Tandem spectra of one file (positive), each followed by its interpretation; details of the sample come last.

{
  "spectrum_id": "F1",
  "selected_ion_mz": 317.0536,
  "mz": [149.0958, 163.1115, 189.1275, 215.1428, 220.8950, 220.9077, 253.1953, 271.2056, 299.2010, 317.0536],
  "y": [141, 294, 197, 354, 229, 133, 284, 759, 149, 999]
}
No annotation. Eluted at 9.8 min.

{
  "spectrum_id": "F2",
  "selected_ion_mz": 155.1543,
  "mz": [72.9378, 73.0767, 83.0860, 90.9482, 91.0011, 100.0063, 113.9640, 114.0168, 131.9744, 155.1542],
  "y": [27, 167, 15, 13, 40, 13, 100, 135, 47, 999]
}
Ion formula probably C9H19N2+. This spectrum alone may not be enough to confirm it. Eluted at 9.8 min.

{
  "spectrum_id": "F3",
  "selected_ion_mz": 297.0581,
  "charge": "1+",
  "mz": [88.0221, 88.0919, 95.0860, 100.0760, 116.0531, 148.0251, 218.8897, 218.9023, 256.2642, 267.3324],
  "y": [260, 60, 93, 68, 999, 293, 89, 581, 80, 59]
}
Not annotated. Eluted at 9.9 min.

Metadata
Run type: blank
Method: laboratory 8
Data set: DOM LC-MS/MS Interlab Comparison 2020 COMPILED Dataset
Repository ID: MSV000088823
